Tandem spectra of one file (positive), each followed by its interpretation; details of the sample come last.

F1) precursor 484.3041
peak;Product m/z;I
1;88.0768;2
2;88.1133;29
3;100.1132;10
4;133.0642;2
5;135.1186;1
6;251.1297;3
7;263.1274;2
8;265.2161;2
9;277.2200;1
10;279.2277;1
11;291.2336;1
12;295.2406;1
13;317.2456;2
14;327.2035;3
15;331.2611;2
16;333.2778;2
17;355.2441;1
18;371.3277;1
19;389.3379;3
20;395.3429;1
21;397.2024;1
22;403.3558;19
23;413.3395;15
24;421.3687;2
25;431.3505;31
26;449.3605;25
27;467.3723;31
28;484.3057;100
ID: Low-mass fragments fit 100.1132 C6H14N+, 88.1133 C5H14N+, 88.0768 C4H10NO+. Formula: undetermined. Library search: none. RT = 1.0 min

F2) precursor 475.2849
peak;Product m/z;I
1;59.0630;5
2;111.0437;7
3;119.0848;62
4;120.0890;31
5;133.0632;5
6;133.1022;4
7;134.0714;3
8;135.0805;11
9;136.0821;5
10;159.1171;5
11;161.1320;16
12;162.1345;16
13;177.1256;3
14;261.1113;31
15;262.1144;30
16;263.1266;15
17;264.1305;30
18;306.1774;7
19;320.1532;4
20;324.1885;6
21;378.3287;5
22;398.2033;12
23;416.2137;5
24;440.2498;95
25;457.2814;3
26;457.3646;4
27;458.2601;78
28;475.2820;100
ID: Neutral losses: NH3 to 458.2601, H2O + NH3 to 440.2498. Low-mass fragments fit 159.1171 C12H15+. Formula: undetermined. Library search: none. RT = 1.0 min

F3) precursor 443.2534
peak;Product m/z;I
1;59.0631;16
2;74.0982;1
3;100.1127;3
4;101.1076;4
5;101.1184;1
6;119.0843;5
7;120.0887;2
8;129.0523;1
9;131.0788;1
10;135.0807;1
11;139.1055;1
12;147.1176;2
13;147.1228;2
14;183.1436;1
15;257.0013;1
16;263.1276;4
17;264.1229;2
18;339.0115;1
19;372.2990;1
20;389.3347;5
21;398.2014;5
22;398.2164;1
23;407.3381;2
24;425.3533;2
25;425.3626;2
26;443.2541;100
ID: Low-mass fragments fit 147.1176 C11H15+, 101.1076 C5H13N2+, 100.1127 C6H14N+. Formula: undetermined. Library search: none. RT = 1.0 min

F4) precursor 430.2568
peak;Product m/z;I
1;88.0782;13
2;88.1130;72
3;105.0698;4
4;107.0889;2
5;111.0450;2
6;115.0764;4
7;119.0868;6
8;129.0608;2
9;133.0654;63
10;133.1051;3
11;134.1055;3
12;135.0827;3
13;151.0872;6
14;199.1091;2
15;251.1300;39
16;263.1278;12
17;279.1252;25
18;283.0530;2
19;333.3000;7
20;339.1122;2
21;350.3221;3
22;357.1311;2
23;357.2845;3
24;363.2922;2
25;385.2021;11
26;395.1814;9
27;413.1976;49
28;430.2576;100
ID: Low-mass fragments fit 119.0868 C9H11+, 115.0764 C6H11O2+, 105.0698 C8H9+, 88.1130 C5H14N+. Formula: undetermined. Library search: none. RT = 1.0 min

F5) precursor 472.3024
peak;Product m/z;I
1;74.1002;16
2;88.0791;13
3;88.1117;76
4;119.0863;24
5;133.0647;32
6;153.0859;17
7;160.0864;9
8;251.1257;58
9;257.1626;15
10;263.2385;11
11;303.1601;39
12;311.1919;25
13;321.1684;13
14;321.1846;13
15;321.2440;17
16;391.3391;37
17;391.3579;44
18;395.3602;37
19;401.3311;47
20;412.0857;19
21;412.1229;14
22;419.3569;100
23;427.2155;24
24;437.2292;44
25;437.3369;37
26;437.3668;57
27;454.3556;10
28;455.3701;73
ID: Low-mass fragments fit 119.0863 C9H11+, 88.1117 C5H14N+. Formula: undetermined. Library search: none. RT = 1.0 min

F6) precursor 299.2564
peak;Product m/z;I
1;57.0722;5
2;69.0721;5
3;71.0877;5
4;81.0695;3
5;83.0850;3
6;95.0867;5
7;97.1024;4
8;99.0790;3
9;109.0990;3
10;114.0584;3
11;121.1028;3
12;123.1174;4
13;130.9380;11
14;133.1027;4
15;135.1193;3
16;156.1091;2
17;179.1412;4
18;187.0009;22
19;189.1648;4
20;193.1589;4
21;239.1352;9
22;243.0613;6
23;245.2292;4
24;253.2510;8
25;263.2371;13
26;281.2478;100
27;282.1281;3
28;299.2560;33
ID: Ion formula probably C18H35O3+. This ion alone may not settle the call. Estimated probability 0.56. RT = 1.0 min.
Peaks: 95.0867: C7H11+; 123.1174: C9H15+; 263.2371: C18H31O+ loss of 2 H2O; 281.2478: C18H33O2+ loss of H2O; 299.2560: C18H35O3+ precursor

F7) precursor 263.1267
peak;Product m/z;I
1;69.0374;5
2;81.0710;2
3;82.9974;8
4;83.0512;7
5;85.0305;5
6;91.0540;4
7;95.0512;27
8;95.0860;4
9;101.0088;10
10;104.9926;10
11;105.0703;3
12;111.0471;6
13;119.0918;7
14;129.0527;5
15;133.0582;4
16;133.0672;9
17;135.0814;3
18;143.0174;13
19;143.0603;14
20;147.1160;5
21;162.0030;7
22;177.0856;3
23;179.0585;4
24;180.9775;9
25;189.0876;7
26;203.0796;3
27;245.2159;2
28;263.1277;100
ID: Ion formula probably C15H19O4+. A better scan would help confirm this. RT = 1.0 min

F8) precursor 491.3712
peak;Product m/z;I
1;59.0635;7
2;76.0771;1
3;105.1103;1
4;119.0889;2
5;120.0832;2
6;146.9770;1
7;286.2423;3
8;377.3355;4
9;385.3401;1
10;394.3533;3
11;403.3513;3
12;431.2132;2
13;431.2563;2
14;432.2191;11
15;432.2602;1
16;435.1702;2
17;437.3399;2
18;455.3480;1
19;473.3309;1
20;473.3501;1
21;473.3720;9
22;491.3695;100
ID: Neutral losses: 2 H2O to 455.3480, 3 H2O to 437.3399. Low-mass fragments fit 76.0771 C3H10NO+. Formula: undetermined. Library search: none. RT = 1.0 min

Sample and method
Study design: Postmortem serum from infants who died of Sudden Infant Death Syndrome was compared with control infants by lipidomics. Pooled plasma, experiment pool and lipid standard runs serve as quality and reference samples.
Method: positive mode
Run type: pooled QC
Data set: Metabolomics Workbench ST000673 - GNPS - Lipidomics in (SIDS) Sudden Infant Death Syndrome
